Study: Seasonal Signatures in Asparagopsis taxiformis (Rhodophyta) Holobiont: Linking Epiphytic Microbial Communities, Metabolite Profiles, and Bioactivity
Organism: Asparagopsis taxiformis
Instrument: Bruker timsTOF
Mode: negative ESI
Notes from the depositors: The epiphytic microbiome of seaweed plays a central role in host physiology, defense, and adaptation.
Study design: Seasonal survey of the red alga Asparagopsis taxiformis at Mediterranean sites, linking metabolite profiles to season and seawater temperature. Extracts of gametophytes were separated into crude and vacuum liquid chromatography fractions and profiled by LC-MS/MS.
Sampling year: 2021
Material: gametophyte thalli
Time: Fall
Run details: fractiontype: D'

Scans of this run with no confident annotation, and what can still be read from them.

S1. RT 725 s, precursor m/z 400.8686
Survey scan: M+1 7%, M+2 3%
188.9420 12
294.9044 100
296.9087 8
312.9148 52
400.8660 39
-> Reads as inorganic or metal-containing ion.

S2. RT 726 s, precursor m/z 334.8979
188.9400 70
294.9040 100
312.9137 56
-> Reads as inorganic or metal-containing ion.

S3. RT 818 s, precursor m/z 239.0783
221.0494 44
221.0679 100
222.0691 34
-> Composition C8H15O8-; not identified further. This scan alone may not settle the call.

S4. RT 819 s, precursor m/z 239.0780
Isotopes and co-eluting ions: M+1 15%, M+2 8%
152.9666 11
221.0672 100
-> Likely formula C8H16O8 ([M-H]-, ion C8H15O8-). This scan alone may not settle the call.
Peak formulas, by exact mass: 221.0672 C8H13O7- loss of H2O
Ranked candidates for C8H16O8 [M-H]-: 3,4,5,6,7,8-hexahydroxyoctanoic acid, O=C(O)CC(O)C(O)C(O)C(O)C(O)CO (0.05); cyclooctane-1,2,3,4,5,6,7,8-octol, OC1C(O)C(O)C(O)C(O)C(O)C(O)C1O (0.05); 2,4,5,6,7,8-hexahydroxyoctanoic acid, O=C(O)C(O)CC(O)C(O)C(O)C(O)CO (in silico) (0.03); other (0.87)

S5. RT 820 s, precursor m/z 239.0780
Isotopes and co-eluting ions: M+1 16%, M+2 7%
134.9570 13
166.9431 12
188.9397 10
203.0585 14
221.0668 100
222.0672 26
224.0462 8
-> Likely formula C8H16O8 ([M-H]-, ion C8H15O8-). This scan alone may not settle the call.
Peak formulas, by exact mass: 221.0668 C8H13O7- loss of H2O

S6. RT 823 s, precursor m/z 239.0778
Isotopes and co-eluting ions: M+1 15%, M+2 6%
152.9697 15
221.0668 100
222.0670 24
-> Likely formula C8H16O8 ([M-H]-, ion C8H15O8-). This scan alone may not settle the call.
Peak formulas, by exact mass: 221.0668 C8H13O7- loss of H2O

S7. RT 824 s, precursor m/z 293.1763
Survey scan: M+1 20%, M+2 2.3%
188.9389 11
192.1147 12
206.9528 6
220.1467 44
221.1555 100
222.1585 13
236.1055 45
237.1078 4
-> [M-H]- of C17H26O4; a weak lead is CC(C)(C)C1=CC(O)(CCC(=O)O)C=C(C(C)(C)C)C1=O or something close to it.
Peak formulas, by exact mass: 192.1147 C12H16O2-•; 220.1467 C14H20O2-•; 221.1555 C14H21O2- loss of C3H4O2; 236.1055 C13H16O4-•
Ranked candidates for C17H26O4 [M-H]-: CC(C)(C)C1=CC(O)(CCC(=O)O)C=C(C(C)(C)C)C1=O (0.34); 2-(3,5-ditert-butyl-4-hydroxyphenoxy)propanoic acid, CC(Oc1cc(C(C)(C)C)c(O)c(C(C)(C)C)c1)C(=O)O (0.10); other (0.56)

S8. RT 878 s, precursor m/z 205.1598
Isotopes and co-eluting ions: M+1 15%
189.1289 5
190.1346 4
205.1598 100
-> [M-H]- of C14H22O; best candidate, uncertain: 2,4-di-tert-Butylphenol, CC(C)(C)c1ccc(O)c(C(C)(C)C)c1. Class: Benzene and substituted derivatives.
Peak formulas, by exact mass: 189.1289 C13H17O- loss of CH4; 205.1598 precursor
Ranked candidates for C14H22O [M-H]-: 2,4-di-tert-Butylphenol, CC(C)(C)c1ccc(O)c(C(C)(C)C)c1 (0.54); 2,6-Di-tert-butylphenol, CC(C)(C)c1cccc(C(C)(C)C)c1O (0.09); 2,5-Di-tert-butylphenol, CC(C)(C)c1ccc(C(C)(C)C)c(O)c1 (0.06); other (0.31)
